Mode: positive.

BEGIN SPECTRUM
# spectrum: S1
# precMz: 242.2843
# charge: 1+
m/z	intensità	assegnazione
142.1590	3	C9H20N+
184.2063	1	C12H26N+ (loss of C4H10)
186.2217	2	C12H28N+ (loss of C4H8)
242.2842	100	C16H36N+ precursor
END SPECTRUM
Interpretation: [M]+ of C16H36N; probably Tetrabutylammonium, CCCC[N+](CCCC)(CCCC)CCCC or a near isomer. Likely class: Organonitrogen compounds. Estimated probability 0.88. RT = 12.5 min.
Structure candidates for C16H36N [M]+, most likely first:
  Tetrabutylammonium, CCCC[N+](CCCC)(CCCC)CCCC: 0.48
  other: 0.52

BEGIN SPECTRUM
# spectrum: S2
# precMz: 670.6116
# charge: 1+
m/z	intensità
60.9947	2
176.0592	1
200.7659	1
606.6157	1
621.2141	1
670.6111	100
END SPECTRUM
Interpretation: Composition C42H81NNaO3+; not identified further. Another ion of the same compound would help confirm this. RT = 12.5 min

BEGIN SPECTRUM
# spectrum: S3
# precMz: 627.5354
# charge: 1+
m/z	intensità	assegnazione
55.0549	17	C4H7+
57.0706	59	C4H9+
60.9457	10
67.0549	44	C5H7+
69.0705	25	C5H9+
71.0862	51	C5H11+
79.0547	30	C6H7+
81.0704	55	C6H9+
83.0861	22	C6H11+
85.1017	37	C6H13+
91.0548	41	C7H7+
93.0704	27	C7H9+
95.0860	67	C7H11+
97.1018	25	C7H13+
105.0702	30	C8H9+
107.0859	13	C8H11+
109.1018	24	C8H13+
111.1173	9	C8H15+
117.0699	13	C9H9+
119.0859	34	C9H11+
123.1170	18	C9H15+
131.0858	15	C10H11+
133.1012	24	C10H13+
203.1794	20	C15H23+
214.9281	31
341.3047	100	C21H41O3+
395.3172	10	C24H43O4+
627.5283	32
END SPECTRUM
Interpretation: Best ion formula, uncertain: C41H71O4+. Estimated probability 0.51. RT = 12.6 min

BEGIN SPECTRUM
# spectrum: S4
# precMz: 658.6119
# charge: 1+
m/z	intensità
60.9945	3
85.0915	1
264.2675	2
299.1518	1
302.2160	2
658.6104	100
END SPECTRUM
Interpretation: Composition C41H81NNaO3+; not identified further. Another ion of the same compound would help confirm this. RT = 12.8 min

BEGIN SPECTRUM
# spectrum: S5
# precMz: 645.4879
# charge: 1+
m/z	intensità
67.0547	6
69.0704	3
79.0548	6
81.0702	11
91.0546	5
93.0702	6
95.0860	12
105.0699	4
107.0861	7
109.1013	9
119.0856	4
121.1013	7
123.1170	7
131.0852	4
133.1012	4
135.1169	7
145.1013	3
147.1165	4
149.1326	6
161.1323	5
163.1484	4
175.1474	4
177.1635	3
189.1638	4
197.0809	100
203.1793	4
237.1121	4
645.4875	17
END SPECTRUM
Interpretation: Formula candidates: C43H65O4+ (score 0.75, explains 96%). The first would be C43H64O4 as [M+H]+. If C43H65O4+: main product ions: 237.1121 C13H17O4+, 203.1793 C15H23+, 197.0809 C10H13O4+, 189.1638 C14H21+, 161.1323 C12H17+, 149.1326 C11H17+, 135.1169 C10H15+, 133.1012 C10H13+, 123.1170 C9H15+, 121.1013 C9H13+, 119.0856 C9H11+, 109.1013 C8H13+, 107.0861 C8H11+, 105.0699 C8H9+, 95.0860 C7H11+, 93.0702 C7H9+, 91.0546 C7H7+, 81.0702 C6H9+, 79.0548 C6H7+, 67.0547 C5H7+. RT = 12.8 min

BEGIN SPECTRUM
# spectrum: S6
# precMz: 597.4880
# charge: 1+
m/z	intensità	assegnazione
55.0550	20	C4H7+
67.0549	84	C5H7+
69.0705	28	C5H9+
79.0548	50	C6H7+
81.0704	100	C6H9+
83.0860	17	C6H11+
91.0547	21	C7H7+
93.0704	65	C7H9+
95.0859	95	C7H11+
97.1017	12	C7H13+
105.0701	15	C8H9+
107.0858	39	C8H11+
109.1014	45	C8H13+
119.0857	20	C9H11+
121.1014	51	C9H13+
123.1169	24	C9H15+
131.0853	12	C10H11+
133.1011	25	C10H13+
135.1170	27	C10H15+
137.1324	9	C10H17+
147.1165	13	C11H15+
149.1320	16	C11H17+
159.1165	11	C12H15+
161.1329	15	C12H17+
163.1480	10	C12H19+
175.1479	10	C13H19+
263.2355	12
597.4868	89	C39H65O4+ precursor
END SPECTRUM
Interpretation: Best ion formula, uncertain: C39H65O4+. RT = 13.0 min

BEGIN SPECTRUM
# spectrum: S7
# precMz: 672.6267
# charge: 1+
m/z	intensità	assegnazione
60.9933	2
81.0707	1	C6H9+
93.0703	1	C7H9+
95.0628	1
106.1057	1
107.0862	1	C8H11+
109.1016	1	C8H13+
129.0706	1	C10H9+
169.0716	1
197.0815	2
247.9771	1
672.6264	100	C42H83NNaO3+ precursor
END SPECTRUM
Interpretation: Composition C42H83NNaO3+; not identified further. Likely class: Sphingolipids. Another ion of the same compound would help confirm this. Estimated probability 0.98. RT = 13.0 min

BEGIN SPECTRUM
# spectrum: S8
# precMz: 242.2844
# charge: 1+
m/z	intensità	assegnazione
142.1593	3	C9H20N+
184.2061	1	C12H26N+ (loss of C4H10)
186.2217	2	C12H28N+ (loss of C4H8)
242.2845	100	C16H36N+ precursor
END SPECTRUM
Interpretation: [M]+ of C16H36N; probably Tetrabutylammonium, CCCC[N+](CCCC)(CCCC)CCCC or a near isomer. Likely class: Organonitrogen compounds. Estimated probability 0.88. RT = 13.1 min.
Structure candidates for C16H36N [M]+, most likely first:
  Tetrabutylammonium, CCCC[N+](CCCC)(CCCC)CCCC: 0.48
  other: 0.52

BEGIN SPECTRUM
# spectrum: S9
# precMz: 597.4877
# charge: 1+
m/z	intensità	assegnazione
55.0550	23	C4H7+
67.0549	81	C5H7+
69.0705	27	C5H9+
79.0548	45	C6H7+
81.0705	100	C6H9+
83.0861	18	C6H11+
91.0546	22	C7H7+
93.0703	71	C7H9+
95.0860	88	C7H11+
97.1016	11	C7H13+
105.0702	20	C8H9+
107.0858	42	C8H11+
109.1014	38	C8H13+
119.0858	22	C9H11+
121.1014	46	C9H13+
123.1174	22	C9H15+
131.0858	12	C10H11+
133.1012	22	C10H13+
135.1170	29	C10H15+
145.1016	9	C11H13+
147.1171	20	C11H15+
149.1324	16	C11H17+
161.1322	14	C12H17+
163.1485	10	C12H19+
214.8274	13
261.2212	9	C18H29O+
263.2368	11	C18H31O+
597.4889	76	C39H65O4+ precursor
END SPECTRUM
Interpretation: Best ion formula, uncertain: C39H65O4+. RT = 13.2 min

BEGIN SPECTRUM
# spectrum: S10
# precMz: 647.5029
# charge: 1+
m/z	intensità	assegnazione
55.0550	22	C4H7+
67.0549	100	C5H7+
69.0706	26	C5H9+
79.0548	62	C6H7+
81.0705	98	C6H9+
83.0859	16	C6H11+
91.0548	65	C7H7+
93.0704	77	C7H9+
95.0860	77	C7H11+
105.0703	42	C8H9+
107.0859	38	C8H11+
109.1017	36	C8H13+
117.0701	32	C9H9+
119.0859	45	C9H11+
121.1012	39	C9H13+
123.1172	18	C9H15+
129.0701	13	C10H9+
131.0857	39	C10H11+
133.1014	28	C10H13+
135.1168	17	C10H15+
143.0855	12	C11H11+
145.1013	28	C11H13+
147.1165	18	C11H15+
159.1172	14	C12H15+
161.1334	18	C12H17+
264.2687	23
265.2713	12
647.5035	56	C43H67O4+ precursor
END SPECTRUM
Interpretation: Ion C43H67O4+, likely [M+H-H2O]+ of C43H68O5; structure open. Estimated probability 0.88. RT = 13.2 min

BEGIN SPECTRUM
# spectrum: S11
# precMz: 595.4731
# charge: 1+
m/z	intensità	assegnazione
55.0550	31	C4H7+
57.0706	14	C4H9+
67.0550	90	C5H7+
69.0707	39	C5H9+
79.0550	62	C6H7+
81.0706	100	C6H9+
83.0861	30	C6H11+
91.0548	57	C7H7+
93.0705	74	C7H9+
95.0861	91	C7H11+
97.1019	22	C7H13+
105.0704	37	C8H9+
107.0860	41	C8H11+
109.1017	35	C8H13+
117.0705	23	C9H9+
119.0858	37	C9H11+
121.1017	53	C9H13+
123.1172	20	C9H15+
131.0860	30	C10H11+
133.1014	31	C10H13+
135.1173	38	C10H15+
145.1014	22	C11H13+
147.1169	14	C11H15+
149.1324	15	C11H17+
159.1167	17	C12H15+
161.1326	18	C12H17+
311.2583	54	C19H35O3+
595.4741	65	C39H63O4+ precursor
END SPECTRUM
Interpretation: Best ion formula, uncertain: C39H63O4+. RT = 13.3 min

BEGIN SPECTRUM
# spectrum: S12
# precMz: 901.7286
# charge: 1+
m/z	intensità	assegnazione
67.0550	83	C5H7+
69.0705	28	C5H9+
79.0549	42	C6H7+
81.0706	100	C6H9+
83.0862	31	C6H11+
91.0550	47	C7H7+
93.0705	56	C7H9+
95.0861	90	C7H11+
105.0705	35	C8H9+
107.0859	43	C8H11+
109.1017	53	C8H13+
119.0859	48	C9H11+
121.1016	59	C9H13+
131.0857	33	C10H11+
133.1016	44	C10H13+
135.1171	42	C10H15+
145.1014	36	C11H13+
159.1174	29	C12H15+
161.1326	33	C12H17+
175.1481	28	C13H19+
201.1639	33	C15H21+
267.2116	29	C20H27+
269.2267	45	C20H29+
285.2214	39	C20H29O+
287.2371	75	C20H31O+
337.2752	46	C21H37O3+
597.4878	36	C39H65O4+
901.7278	99	C59H97O6+ precursor
END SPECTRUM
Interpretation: Best ion formula, uncertain: C59H97O6+. Estimated probability 0.82. RT = 13.3 min

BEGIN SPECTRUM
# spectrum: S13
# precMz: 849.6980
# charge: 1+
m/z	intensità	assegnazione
67.0550	56	C5H7+
69.0705	55	C5H9+
71.0861	33	C5H11+
81.0705	100	C6H9+
83.0862	41	C6H11+
93.0704	53	C7H9+
95.0862	96	C7H11+
107.0859	36	C8H11+
109.1020	50	C8H13+
119.0861	31	C9H11+
121.1013	38	C9H13+
123.1171	28	C9H15+
133.1015	39	C10H13+
135.1169	37	C10H15+
145.1012	36	C11H13+
147.1171	29	C11H15+
159.1172	34	C12H15+
161.1330	40	C12H17+
173.1328	43	C13H17+
175.1483	40	C13H19+
187.1484	35	C14H19+
201.1642	48	C15H21+
259.2063	41	C18H27O+
267.2104	66	C20H27+
285.2174	92
337.2733	32
547.4716	71	C35H63O4+
849.7010	97	C55H93O6+ precursor
END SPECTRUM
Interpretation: Best ion formula, uncertain: C55H93O6+. RT = 13.3 min

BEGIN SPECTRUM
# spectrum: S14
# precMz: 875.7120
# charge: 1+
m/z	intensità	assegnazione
67.0548	61	C5H7+
69.0704	32	C5H9+
79.0547	30	C6H7+
81.0705	91	C6H9+
83.0861	42	C6H11+
91.0546	21	C7H7+
93.0704	46	C7H9+
95.0860	87	C7H11+
105.0701	29	C8H9+
107.0858	25	C8H11+
109.1017	47	C8H13+
121.1015	43	C9H13+
123.1169	26	C9H15+
131.0854	29	C10H11+
133.1012	26	C10H13+
135.1171	48	C10H15+
145.1011	21	C11H13+
161.1324	27	C12H17+
173.1322	31	C13H17+
187.1480	31	C14H19+
201.1640	41	C15H21+
267.2106	68	C20H27+
285.2216	100	C20H29O+
287.2369	21	C20H31O+
311.2600	33	C19H35O3+
337.2719	29
573.4867	52
875.7108	61	C57H95O6+ precursor
END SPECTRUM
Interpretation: Ion C57H95O6+, likely [M+H]+ of C57H94O6; structure open. Likely class: Glycerolipids. Estimated probability 0.86. RT = 13.3 min

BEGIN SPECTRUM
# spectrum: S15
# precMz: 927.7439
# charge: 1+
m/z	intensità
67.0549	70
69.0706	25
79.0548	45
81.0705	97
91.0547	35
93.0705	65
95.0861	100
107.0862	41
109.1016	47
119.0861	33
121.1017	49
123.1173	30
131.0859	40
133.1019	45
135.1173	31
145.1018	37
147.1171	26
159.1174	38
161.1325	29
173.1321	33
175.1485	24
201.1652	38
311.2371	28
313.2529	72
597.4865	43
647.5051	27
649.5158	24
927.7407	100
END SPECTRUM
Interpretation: Fragments with one fitting formula: 161.1325 C12H17+, 159.1174 C12H15+, 147.1171 C11H15+, 145.1018 C11H13+, 135.1173 C10H15+, 133.1019 C10H13+, 131.0859 C10H11+, 123.1173 C9H15+, 121.1017 C9H13+, 119.0861 C9H11+, 109.1016 C8H13+, 107.0862 C8H11+, 95.0861 C7H11+, 93.0705 C7H9+, 91.0547 C7H7+, 81.0705 C6H9+, 79.0548 C6H7+, 69.0706 C5H9+, 67.0549 C5H7+. Commonly read as 91.0547 (benzyl or tropylium), though other structures fit. RT = 13.3 min

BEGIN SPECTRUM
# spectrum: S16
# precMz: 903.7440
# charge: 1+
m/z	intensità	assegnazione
67.0550	68	C5H7+
69.0706	21	C5H9+
79.0551	35	C6H7+
81.0705	89	C6H9+
83.0863	32	C6H11+
91.0549	24	C7H7+
93.0704	58	C7H9+
95.0862	100	C7H11+
105.0705	25	C8H9+
107.0859	37	C8H11+
109.1019	56	C8H13+
119.0862	32	C9H11+
121.1016	44	C9H13+
131.0858	20	C10H11+
133.1012	36	C10H13+
135.1176	36	C10H15+
145.1015	27	C11H13+
147.1171	21	C11H15+
161.1327	28	C12H17+
163.1487	19	C12H19+
171.1173	21	C13H15+
173.1331	21	C13H17+
175.1485	25	C13H19+
261.2224	19	C18H29O+
287.2375	58	C20H31O+
337.2738	19	C21H37O3+
623.5070	40	C41H67O4+
903.7474	90	C59H99O6+ precursor
END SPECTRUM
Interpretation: Best ion formula, uncertain: C59H99O6+. RT = 13.5 min

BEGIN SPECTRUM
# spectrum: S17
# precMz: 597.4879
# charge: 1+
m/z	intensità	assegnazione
55.0551	27	C4H7+
57.0705	16	C4H9+
67.0549	82	C5H7+
69.0705	38	C5H9+
79.0548	45	C6H7+
81.0705	100	C6H9+
83.0861	33	C6H11+
91.0547	48	C7H7+
93.0703	62	C7H9+
95.0860	85	C7H11+
97.1015	16	C7H13+
105.0705	31	C8H9+
107.0859	36	C8H11+
109.1018	42	C8H13+
119.0858	30	C9H11+
121.1014	50	C9H13+
123.1171	22	C9H15+
131.0856	13	C10H11+
133.1013	29	C10H13+
135.1168	33	C10H15+
137.1321	13	C10H17+
147.1169	13	C11H15+
149.1328	14	C11H17+
161.1330	20	C12H17+
214.8233	17
214.8497	18
311.2589	27	C19H35O3+
597.4877	88	C39H65O4+ precursor
END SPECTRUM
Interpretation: Best ion formula, uncertain: C39H65O4+. RT = 13.6 min

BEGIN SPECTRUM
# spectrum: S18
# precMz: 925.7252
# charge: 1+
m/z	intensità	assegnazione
67.0549	7	C5H7+
69.0705	2	C5H9+
74.0971	2
79.0546	2	C6H7+
81.0705	6	C6H9+
83.0859	2	C6H11+
93.0704	3	C7H9+
95.0862	8	C7H11+
105.0702	2	C8H9+
107.0857	3	C8H11+
109.1016	2	C8H13+
119.0857	2	C9H11+
121.1010	2	C9H13+
123.1167	2	C9H15+
133.1013	2	C10H13+
135.1167	2	C10H15+
302.2055	2
327.2303	2	C20H32NaO2+
337.2728	2	C19H38NaO3+
573.4802	2
595.4702	4	C37H64NaO4+
599.5046	5
621.4882	11
623.5056	4
645.4861	19	C41H66NaO4+
671.5001	3
860.9326	2
925.7244	100	C59H98NaO6+ precursor
END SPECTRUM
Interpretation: Best ion formula, uncertain: C59H98NaO6+. RT = 13.6 min

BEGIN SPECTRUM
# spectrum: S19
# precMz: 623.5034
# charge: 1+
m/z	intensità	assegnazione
55.0550	24	C4H7+
67.0549	78	C5H7+
69.0705	33	C5H9+
79.0547	40	C6H7+
81.0704	100	C6H9+
83.0861	27	C6H11+
91.0547	50	C7H7+
93.0703	46	C7H9+
95.0859	87	C7H11+
97.1017	13	C7H13+
105.0702	36	C8H9+
107.0858	29	C8H11+
109.1015	39	C8H13+
117.0703	14	C9H9+
119.0858	38	C9H11+
121.1013	34	C9H13+
123.1174	19	C9H15+
131.0855	19	C10H11+
133.1012	34	C10H13+
135.1170	18	C10H15+
145.1017	13	C11H13+
147.1166	16	C11H15+
161.1328	18	C12H17+
175.1483	15	C13H19+
203.1796	16	C15H23+
214.7773	16
337.2737	57	C21H37O3+
623.5045	50	C41H67O4+ precursor
END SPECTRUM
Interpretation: Best ion formula, uncertain: C41H67O4+. RT = 13.6 min

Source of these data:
Sample origin: Mus musculus
Acquired on: Thermo Q Exactive HF-X Orbitrap
This injection: genotype: p53 K316P mutant; material: liver; extract: water/methanol/MTBE liquid-liquid partition; strain: C57BL/6J; method: reversed phase C18 lipidomics, positive/negative switching; chromatography: Reversed phase; Acquity BEH C18 (100 x 2.1mm, 1.7um)
Project: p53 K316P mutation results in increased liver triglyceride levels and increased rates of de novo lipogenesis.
